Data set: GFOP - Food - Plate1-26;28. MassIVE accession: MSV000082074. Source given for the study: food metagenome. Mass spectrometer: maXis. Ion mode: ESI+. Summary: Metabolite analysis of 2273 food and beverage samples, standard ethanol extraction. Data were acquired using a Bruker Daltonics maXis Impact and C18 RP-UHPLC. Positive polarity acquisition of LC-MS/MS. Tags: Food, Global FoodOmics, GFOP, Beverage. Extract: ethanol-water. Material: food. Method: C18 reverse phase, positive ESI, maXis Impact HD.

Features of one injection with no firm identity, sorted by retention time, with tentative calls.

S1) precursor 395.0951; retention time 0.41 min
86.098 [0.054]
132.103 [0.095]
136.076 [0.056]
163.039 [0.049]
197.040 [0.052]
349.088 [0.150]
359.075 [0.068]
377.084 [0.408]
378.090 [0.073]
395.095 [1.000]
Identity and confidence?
Losses from the precursor: H2O to 377.084, 2 H2O to 359.075, CH2O2 to 349.088.

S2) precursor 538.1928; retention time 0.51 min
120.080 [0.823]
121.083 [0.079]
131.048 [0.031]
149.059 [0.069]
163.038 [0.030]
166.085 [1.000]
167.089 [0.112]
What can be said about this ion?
Ion formula probably C25H32NO12+. Confidence 0.51.
Assigned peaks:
m/z 166.085 C9H12NO2+
m/z 149.059 C9H9O2+
m/z 120.080 C8H10N+

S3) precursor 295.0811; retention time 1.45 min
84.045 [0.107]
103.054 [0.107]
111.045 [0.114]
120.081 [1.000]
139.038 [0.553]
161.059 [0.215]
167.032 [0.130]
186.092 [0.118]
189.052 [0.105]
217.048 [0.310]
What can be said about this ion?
Fragments with one fitting formula: 120.081 C8H10N+, 111.045 C6H7O2+, 103.054 C8H7+. Commonly read as 120.081 (phenylalanine immonium), though other structures fit.

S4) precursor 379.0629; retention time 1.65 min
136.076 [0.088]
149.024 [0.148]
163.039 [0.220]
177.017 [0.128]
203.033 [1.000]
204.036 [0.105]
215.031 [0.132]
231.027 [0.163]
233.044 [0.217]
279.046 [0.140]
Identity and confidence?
[M+Na]+ of C15H16O10; best candidate, uncertain: Coumaroyl + C6H9O8, O=C(C=Cc1ccc(O)cc1)OC(C(=O)O)C(O)C(O)C(O)C(=O)O. This scan alone may not settle the call. Confidence 0.57.
Assigned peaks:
m/z 279.046 C11H12NaO7+
m/z 233.044 C12H9O5+
m/z 215.031 C10H8NaO4+
m/z 203.033 C11H7O4+
m/z 177.017 C9H5O4+
m/z 163.039 C9H7O3+
m/z 149.024 C8H5O3+
Possible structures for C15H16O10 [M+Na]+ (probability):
Coumaroyl + C6H9O8, O=C(C=Cc1ccc(O)cc1)OC(C(=O)O)C(O)C(O)C(O)C(=O)O: 57%
other: 43%

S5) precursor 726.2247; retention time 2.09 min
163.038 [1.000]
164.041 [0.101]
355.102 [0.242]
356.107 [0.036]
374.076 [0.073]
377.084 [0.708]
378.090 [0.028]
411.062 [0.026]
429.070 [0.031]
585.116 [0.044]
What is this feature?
[2M+NH4]+ of C16H18O9; best candidate, uncertain: Chlorogenic Acid, O=C(C=Cc1ccc(O)c(O)c1)OC1CC(O)(C(=O)O)CC(O)C1O. This ion alone may not settle the call. Confidence 0.52.
Assigned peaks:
m/z 377.084 C18H17O9+
m/z 355.102 C16H19O9+
m/z 163.038 C9H7O3+

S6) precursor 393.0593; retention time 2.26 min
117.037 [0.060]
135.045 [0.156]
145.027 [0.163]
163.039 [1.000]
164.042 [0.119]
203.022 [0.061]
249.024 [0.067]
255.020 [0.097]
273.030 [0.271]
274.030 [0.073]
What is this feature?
Likely formula C16H18O9 ([M+K]+, ion C16H18KO9+). Confidence 0.70.
Assigned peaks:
m/z 249.024 C8H9O9+
m/z 163.039 C9H7O3+
m/z 145.027 C9H5O2+

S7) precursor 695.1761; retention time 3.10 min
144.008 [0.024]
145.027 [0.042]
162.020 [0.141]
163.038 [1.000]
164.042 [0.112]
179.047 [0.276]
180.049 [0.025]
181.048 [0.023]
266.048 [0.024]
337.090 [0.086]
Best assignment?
Likely formula C29H36O18 ([M+Na]+, ion C29H36NaO18+). This ion alone may not settle the call. Confidence 0.75.
Assigned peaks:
m/z 337.090 C16H17O8+
m/z 179.047 C13H7O+
m/z 163.038 C9H7O3+
m/z 145.027 C9H5O2+

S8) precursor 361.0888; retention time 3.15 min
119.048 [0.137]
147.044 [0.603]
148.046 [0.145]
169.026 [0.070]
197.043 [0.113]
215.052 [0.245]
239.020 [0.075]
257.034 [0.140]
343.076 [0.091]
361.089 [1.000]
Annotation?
Losses from the precursor: H2O to 343.076. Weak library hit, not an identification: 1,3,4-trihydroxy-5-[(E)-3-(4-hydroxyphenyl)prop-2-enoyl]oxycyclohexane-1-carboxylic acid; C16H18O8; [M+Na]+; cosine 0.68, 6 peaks. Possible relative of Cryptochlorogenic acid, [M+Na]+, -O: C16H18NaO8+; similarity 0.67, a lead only.

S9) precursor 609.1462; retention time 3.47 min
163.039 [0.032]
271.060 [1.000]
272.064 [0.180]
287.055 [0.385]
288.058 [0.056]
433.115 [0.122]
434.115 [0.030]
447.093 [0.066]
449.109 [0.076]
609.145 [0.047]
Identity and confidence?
Likely formula C27H28O16 ([M+H]+, ion C27H29O16+). Class: Flavonoids. Confidence 0.83.
Assigned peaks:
m/z 609.145 C27H29O16+ precursor
m/z 287.055 C15H11O6+
m/z 271.060 C15H11O5+

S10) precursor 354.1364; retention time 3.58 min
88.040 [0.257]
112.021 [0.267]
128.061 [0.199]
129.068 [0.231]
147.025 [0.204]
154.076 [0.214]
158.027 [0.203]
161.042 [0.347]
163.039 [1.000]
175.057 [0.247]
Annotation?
Unknown.

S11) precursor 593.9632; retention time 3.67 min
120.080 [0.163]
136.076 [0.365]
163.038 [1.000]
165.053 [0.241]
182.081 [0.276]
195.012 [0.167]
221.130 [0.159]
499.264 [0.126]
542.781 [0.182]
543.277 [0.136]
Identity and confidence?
Fragments with one fitting formula: 136.076 C8H10NO+, 120.080 C8H10N+. Commonly read as 136.076 (tyrosine immonium), 120.080 (phenylalanine immonium), though other structures fit.

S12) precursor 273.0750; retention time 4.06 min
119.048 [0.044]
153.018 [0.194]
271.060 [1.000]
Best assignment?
Likely formula C15H12O5 ([M+H]+, ion C15H13O5+).

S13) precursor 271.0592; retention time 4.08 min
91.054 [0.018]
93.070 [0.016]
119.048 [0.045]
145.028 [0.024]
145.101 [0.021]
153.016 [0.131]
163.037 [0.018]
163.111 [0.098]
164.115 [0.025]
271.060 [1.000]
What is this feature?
The ion is C15H11O5+.

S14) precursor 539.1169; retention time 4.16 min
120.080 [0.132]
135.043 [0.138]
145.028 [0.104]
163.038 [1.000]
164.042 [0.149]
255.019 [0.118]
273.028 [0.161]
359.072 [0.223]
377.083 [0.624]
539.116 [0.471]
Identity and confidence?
Fragments with one fitting formula: 120.080 C8H10N+. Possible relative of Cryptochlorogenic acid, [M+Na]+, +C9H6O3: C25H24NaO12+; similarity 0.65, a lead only.

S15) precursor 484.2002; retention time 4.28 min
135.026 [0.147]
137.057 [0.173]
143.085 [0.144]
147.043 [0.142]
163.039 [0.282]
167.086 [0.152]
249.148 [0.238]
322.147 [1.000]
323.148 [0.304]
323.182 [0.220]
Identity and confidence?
Losses from the precursor: C6H10O5 to 322.147. Fragments with one fitting formula: 167.086 C13H11+, 143.085 C11H11+.

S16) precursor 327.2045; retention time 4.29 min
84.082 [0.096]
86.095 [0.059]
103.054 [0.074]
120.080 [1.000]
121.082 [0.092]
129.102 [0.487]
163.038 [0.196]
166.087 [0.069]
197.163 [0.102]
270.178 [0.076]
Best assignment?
Fragments with one fitting formula: 120.080 C8H10N+, 103.054 C8H7+, 86.095 C5H12N+. Commonly read as 120.080 (phenylalanine immonium), though other structures fit.

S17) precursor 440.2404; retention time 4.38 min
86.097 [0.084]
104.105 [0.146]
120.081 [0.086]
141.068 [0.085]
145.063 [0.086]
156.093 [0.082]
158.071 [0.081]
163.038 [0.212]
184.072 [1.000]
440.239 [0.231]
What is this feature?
A weak lead: PC 11:0, C19H38NO8P, [M+H]+. Confidence 0.73.
Assigned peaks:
m/z 440.239 C19H39NO8P+ precursor
m/z 184.072 C5H15NO4P+
m/z 163.038 C9H7O3+
m/z 145.063 C10H9O+
m/z 141.068 C11H9+
m/z 120.081 C8H10N+

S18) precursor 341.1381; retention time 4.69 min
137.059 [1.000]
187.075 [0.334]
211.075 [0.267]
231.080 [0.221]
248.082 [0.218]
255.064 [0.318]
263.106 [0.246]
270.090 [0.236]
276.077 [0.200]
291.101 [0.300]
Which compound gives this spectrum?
[M+H-H2O]+ of C20H22O6; best candidate, uncertain: pinoresinol, COc1cc(C2OCC3C(c4ccc(O)c(OC)c4)OCC23)ccc1O. Confidence 0.57.
Assigned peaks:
m/z 291.101 C19H15O3+ (CH6O2 lost)
m/z 276.077 C18H12O3+•
m/z 263.106 C18H15O2+ (C2H6O3 lost)
m/z 255.064 C15H11O4+ (C5H10O lost)
m/z 248.082 C17H12O2+•
m/z 231.080 C17H11O+
m/z 211.075 C14H11O2+
m/z 187.075 C12H11O2+
m/z 137.059 C8H9O2+
Possible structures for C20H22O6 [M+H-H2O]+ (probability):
pinoresinol, COc1cc(C2OCC3C(c4ccc(O)c(OC)c4)OCC23)ccc1O: 57%
COc1ccc(C2OCC3C(c4ccc(OC)c(O)c4)OCC23)cc1O: 7%
COc1cc(C2c3cc(O)c(OC)cc3CC3C(O)OCC23)ccc1O: 4%
other: 32%

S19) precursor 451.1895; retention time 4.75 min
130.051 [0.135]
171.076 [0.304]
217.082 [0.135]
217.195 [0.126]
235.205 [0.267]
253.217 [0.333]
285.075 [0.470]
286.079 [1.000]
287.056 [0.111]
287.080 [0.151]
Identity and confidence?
Candidate ion formulas, none certain: C22H31N2O6S+ (93% of fragment height).

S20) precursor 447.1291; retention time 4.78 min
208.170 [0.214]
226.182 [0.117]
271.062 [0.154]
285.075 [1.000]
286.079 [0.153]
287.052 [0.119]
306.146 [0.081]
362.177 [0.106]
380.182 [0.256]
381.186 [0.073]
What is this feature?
Ion formula probably C22H23O10+. Confidence 0.76.
Assigned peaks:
m/z 287.052 C15H11O6+
m/z 285.075 C16H13O5+

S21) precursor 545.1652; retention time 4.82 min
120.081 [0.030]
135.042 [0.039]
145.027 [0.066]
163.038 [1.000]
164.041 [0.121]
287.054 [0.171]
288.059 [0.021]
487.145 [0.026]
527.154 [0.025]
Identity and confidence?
Likely formula C27H28O12 ([M+H]+, ion C27H29O12+). Class: Organooxygen compounds. Confidence 0.97.
Assigned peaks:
m/z 287.054 C15H11O6+
m/z 163.038 C9H7O3+
Possible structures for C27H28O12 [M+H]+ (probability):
ethyl 3,4-dicaffeoylquinate, CCOC(=O)C1(O)CC(O)C(OC(=O)C=Cc2ccc(O)c(O)c2)C(OC(=O)C=Cc2ccc(O)c(O)c2)C1: 11%
other: 89%

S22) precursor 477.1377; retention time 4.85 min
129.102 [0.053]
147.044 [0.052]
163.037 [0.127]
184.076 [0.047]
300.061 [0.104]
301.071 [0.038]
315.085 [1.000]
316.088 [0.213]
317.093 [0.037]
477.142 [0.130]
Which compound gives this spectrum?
[M+H]+ of C23H24O11; probably cirsimarin, COc1cc2oc(-c3ccc(OC4OC(CO)C(O)C(O)C4O)cc3)cc(=O)c2c(O)c1OC or a near isomer. Class: Flavonoids. Confidence 0.77.
Assigned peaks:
m/z 477.142 C23H25O11+ precursor
m/z 315.085 C17H15O6+
m/z 300.061 C16H12O6+•
m/z 147.044 C9H7O2+

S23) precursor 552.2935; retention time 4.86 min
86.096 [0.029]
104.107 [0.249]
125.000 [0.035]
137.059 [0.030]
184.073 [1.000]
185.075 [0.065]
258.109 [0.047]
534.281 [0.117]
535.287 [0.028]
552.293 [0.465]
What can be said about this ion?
Losses from the precursor: H2O to 534.281. Fragments with one fitting formula: 104.107 C5H14NO+. Commonly read as 104.107 (choline), though other structures fit.

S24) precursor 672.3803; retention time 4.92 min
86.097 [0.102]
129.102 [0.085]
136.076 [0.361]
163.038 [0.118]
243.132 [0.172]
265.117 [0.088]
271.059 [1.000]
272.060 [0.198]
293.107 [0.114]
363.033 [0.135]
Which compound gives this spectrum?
Fragments with one fitting formula: 136.076 C8H10NO+, 129.102 C6H13N2O+, 86.097 C5H12N+. Commonly read as 136.076 (tyrosine immonium), though other structures fit.

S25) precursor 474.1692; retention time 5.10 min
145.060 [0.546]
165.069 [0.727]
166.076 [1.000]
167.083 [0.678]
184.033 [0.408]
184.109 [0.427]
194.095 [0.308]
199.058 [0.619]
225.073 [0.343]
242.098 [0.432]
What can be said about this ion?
Fragments with one fitting formula: 145.060 C5H9N2O3+.

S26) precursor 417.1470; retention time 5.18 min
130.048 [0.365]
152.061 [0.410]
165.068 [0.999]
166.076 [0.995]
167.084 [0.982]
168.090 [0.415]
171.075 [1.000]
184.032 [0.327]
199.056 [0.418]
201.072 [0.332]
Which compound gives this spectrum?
Fragments with one fitting formula: 171.075 C7H11N2O3+. Candidate ion formulas, none certain: C15H26N2NaO10+ (100% of fragment height).

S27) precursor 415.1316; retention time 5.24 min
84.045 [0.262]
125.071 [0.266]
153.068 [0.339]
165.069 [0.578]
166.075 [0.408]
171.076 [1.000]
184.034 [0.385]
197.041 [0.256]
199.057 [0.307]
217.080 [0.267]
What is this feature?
Fragments with one fitting formula: 125.071 C6H9N2O+.

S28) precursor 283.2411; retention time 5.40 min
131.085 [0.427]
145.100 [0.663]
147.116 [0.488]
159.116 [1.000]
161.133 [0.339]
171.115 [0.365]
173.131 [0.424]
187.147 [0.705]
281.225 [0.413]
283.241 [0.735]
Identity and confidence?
Ion formula probably C21H31+. Confidence 0.54.
Assigned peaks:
m/z 283.241 C21H31+ precursor
m/z 187.147 C14H19+ (C7H12 lost)
m/z 173.131 C13H17+
m/z 159.116 C12H15+
m/z 147.116 C11H15+
m/z 145.100 C11H13+
m/z 131.085 C10H11+

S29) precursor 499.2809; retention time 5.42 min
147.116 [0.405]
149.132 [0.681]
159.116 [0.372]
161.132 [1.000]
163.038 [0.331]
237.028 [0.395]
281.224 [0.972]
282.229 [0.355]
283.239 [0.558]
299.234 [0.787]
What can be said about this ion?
Fragments with one fitting formula: 161.132 C12H17+, 159.116 C12H15+, 149.132 C11H17+, 147.116 C11H15+. Candidate ion formulas, none certain: C25H43N2O6S+ (92% of fragment height).

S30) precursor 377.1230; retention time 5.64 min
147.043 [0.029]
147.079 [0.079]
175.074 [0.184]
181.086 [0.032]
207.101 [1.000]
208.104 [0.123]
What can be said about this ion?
Ion formula probably C19H21O8+. Confidence 0.71.
Assigned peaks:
m/z 207.101 C12H15O3+
m/z 175.074 C11H11O2+
m/z 147.079 C10H11O+

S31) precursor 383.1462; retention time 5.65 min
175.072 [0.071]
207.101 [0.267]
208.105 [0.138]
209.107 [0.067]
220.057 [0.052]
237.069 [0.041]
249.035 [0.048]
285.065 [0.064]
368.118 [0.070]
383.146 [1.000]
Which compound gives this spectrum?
Likely formula C20H24O6 ([M+Na]+, ion C20H24NaO6+). This ion alone may not settle the call. Confidence 0.90.
Assigned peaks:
m/z 383.146 C20H24NaO6+ precursor
m/z 249.035 C10H10NaO6+
m/z 207.101 C12H15O3+
m/z 175.072 C9H12NaO2+

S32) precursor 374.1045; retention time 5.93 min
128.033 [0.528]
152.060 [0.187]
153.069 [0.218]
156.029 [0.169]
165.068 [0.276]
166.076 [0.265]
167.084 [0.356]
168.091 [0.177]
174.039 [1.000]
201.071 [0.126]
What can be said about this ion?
Fragments with one fitting formula: 156.029 C6H6NO4+, 128.033 C5H6NO3+.

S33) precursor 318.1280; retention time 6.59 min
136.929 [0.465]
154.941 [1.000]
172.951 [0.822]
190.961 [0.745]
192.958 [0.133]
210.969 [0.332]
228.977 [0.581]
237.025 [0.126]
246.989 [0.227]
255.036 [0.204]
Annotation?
Unknown.

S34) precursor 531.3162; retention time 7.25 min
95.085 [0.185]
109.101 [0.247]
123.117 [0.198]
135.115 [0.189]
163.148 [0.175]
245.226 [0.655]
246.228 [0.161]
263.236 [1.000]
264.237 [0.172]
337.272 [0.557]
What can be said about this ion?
Likely formula C27H46O10 ([M+H]+, ion C27H47O10+). Class: Fatty Acyls. Confidence 0.82.
Assigned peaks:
m/z 337.272 C21H37O3+
m/z 263.236 C18H31O+
m/z 245.226 C18H29+
m/z 163.148 C12H19+
m/z 135.115 C10H15+
m/z 123.117 C9H15+
m/z 109.101 C8H13+
m/z 95.085 C7H11+
Possible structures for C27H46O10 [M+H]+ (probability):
CCCCCC=CCC=CCCCCCCCC(=O)OCC(O)COC1OC(C(=O)O)C(O)C(O)C1O: 26%
other: 74%

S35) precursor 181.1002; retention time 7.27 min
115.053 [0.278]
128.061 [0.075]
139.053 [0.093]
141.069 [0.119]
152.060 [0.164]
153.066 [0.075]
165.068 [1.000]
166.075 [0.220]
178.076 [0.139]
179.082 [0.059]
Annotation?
Ion formula probably C14H13+. The call may need more than this one scan. Some main peaks are unassigned, so the spectrum may be mixed.

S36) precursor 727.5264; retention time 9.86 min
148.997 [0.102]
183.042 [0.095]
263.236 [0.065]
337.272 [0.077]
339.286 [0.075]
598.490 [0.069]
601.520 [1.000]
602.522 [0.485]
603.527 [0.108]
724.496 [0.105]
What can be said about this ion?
[M+H]+ of C41H75O8P; a weak lead is CCCCCC=CCC=CCCCCCCCC(=O)OC(COC(=O)CCCCCCCC=CCCCCCCCC)COP(=O)(O)OCC or something close to it. Confidence 0.61.
Assigned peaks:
m/z 601.520 C39H69O4+
m/z 339.286 C21H39O3+
m/z 337.272 C21H37O3+
m/z 263.236 C18H31O+
m/z 183.042 C5H12O5P+
Possible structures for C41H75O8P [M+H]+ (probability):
CCCCCC=CCC=CCCCCCCCC(=O)OC(COC(=O)CCCCCCCC=CCCCCCCCC)COP(=O)(O)OCC: 61%
CCCCCC=CCC=CCCCCCCCCCC(=O)OC(COC(=O)CCCCCCCC=CCCCCCC)COP(=O)(O)OCC: 4%
other: 35%
